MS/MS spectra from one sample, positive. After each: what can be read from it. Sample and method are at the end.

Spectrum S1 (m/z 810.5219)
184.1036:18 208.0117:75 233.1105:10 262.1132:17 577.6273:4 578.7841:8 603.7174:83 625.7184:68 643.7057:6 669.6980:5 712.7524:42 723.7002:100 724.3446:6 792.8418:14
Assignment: The ion is C42H78NNaO10P+. This scan alone may not settle the call. Some main peaks are unassigned, so the spectrum may be mixed. RT 3153 s.

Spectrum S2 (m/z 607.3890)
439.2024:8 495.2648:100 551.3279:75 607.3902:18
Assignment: Tentative composition C38H56O4P+. RT 3153 s.
Structure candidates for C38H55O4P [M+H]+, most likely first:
- CC(C)(C)c1ccc(OP(=O)(Oc2ccc(C(C)(C)C)cc2C(C)(C)C)Oc2ccc(C(C)(C)C)cc2C(C)(C)C)cc1 (in silico): 0.14
- something else: 0.86
Peaks:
- 607.3902 C38H56O4P+ (precursor)
- 551.3279 C34H48O4P+ loss of C4H8
- 495.2648 C30H40O4P+ loss of C8H16
- 439.2024 C26H32O4P+ loss of C12H24

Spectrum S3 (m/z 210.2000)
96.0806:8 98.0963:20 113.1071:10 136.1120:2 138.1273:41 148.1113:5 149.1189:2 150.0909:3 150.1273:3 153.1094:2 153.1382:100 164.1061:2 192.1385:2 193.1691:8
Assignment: No confident formula. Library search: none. RT 3167 s.

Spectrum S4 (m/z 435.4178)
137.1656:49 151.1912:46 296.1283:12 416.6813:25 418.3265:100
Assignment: The ion is C29H55O2+. This scan alone may not settle the call. Some main peaks are unassigned, so the spectrum may be mixed. RT 3182 s.

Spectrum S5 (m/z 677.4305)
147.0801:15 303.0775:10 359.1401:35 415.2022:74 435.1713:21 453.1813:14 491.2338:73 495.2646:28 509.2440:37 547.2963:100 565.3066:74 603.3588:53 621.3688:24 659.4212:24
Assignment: Tentative composition C42H62O5P+. RT 3185 s.
Peaks:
- 659.4212 C42H60O4P+ loss of H2O
- 621.3688 C38H54O5P+ loss of C4H8
- 603.3588 C38H52O4P+ loss of C4H10O
- 565.3066 C34H46O5P+ loss of C8H16
- 547.2963 C34H44O4P+ loss of C8H18O
- 509.2440 C30H38O5P+ loss of C12H24
- 495.2646 C30H40O4P+ loss of C12H22O
- 491.2338 C30H36O4P+ loss of C12H26O
- 453.1813 C26H30O5P+
- 435.1713 C26H28O4P+
- 415.2022 C24H32O4P+
- 359.1401 C20H24O4P+
- 303.0775 C16H16O4P+
- 147.0801 C10H11O+

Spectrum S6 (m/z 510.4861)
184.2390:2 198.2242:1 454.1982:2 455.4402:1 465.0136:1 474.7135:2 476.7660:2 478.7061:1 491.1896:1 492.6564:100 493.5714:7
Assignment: Tentative composition C32H64NO3+. RT 3197 s.

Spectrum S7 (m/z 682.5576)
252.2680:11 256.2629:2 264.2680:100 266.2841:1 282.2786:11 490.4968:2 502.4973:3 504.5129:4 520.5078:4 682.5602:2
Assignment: A weak lead: HexCer 34:1;O2, C40H77NO8, [M+H-H2O]+. RT 3199 s.
Peaks:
- 682.5602 C40H76NO7+ (precursor)
- 504.5129 C34H66NO+ loss of C6H10O6
- 282.2786 C18H36NO+
- 264.2680 C18H34N+
- 252.2680 C17H34N+

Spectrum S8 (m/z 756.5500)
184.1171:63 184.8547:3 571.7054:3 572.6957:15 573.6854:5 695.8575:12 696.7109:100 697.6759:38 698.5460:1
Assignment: Tentative composition C42H79NO8P+. Some main peaks are unassigned, so the spectrum may be mixed. RT 3200 s.

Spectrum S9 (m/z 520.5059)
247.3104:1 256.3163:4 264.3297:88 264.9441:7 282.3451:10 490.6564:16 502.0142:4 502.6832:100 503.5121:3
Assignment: The ion is C34H66NO2+. This scan alone may not settle the call. Some main peaks are unassigned, so the spectrum may be mixed. RT 3204 s.

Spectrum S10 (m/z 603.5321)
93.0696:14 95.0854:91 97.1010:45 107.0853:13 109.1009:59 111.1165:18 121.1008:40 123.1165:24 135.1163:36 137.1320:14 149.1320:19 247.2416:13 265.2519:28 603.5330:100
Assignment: Likely formula C39H72O5 ([M+H-H2O]+, ion C39H71O4+). Class: Glycerolipids. RT 3210 s.
Peaks:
- 603.5330 C39H71O4+ (precursor)
- 265.2519 C18H33O+
- 247.2416 C18H31+
- 149.1320 C11H17+
- 137.1320 C10H17+
- 135.1163 C10H15+
- 123.1165 C9H15+
- 121.1008 C9H13+
- 111.1165 C8H15+
- 109.1009 C8H13+
- 107.0853 C8H11+
- 97.1010 C7H13+
- 95.0854 C7H11+
- 93.0696 C7H9+

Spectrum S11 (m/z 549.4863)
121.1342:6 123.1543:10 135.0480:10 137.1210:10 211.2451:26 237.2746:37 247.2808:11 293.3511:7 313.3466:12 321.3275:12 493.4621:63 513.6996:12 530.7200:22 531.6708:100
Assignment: The ion is C35H65O4+. This scan alone may not settle the call. RT 3215 s.

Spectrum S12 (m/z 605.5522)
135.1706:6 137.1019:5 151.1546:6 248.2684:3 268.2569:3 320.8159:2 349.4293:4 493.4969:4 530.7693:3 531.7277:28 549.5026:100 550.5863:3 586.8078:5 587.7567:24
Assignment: The ion is C39H73O4+. This scan alone may not settle the call. RT 3217 s.

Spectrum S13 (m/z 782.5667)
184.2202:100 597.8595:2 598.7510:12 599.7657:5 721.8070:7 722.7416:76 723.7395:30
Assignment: Tentative composition C44H81NO8P+. This scan alone may not settle the call. Some main peaks are unassigned, so the spectrum may be mixed. RT 3221 s.

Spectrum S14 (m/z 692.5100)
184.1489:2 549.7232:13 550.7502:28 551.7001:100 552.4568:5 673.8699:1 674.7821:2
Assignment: Likely inorganic or metal-containing ion. RT 3229 s.

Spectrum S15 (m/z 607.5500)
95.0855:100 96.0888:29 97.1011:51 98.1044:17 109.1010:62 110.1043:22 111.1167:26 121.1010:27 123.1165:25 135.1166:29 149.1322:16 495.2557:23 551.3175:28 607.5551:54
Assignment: By mass alone: 149.1322 C11H17+, 135.1166 C10H15+, 123.1165 C9H15+, 121.1010 C9H13+, 111.1167 C8H15+, 109.1010 C8H13+, 97.1011 C7H13+, 95.0855 C7H11+. No confident formula. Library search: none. RT 3232 s.

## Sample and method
Organism or sample type: Homo sapiens
MS platform: LTQ Orbitrap Velos
Study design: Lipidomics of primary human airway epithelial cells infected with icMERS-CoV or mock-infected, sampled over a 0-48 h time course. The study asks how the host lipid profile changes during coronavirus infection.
Run details: time: 48 h; method: lipidomics LC-MS/MS positive mode, HSS T3 column, LTQ Orbitrap Velos; material: primary human airway epithelial cells; treatment: icMERS-CoV infection
Study: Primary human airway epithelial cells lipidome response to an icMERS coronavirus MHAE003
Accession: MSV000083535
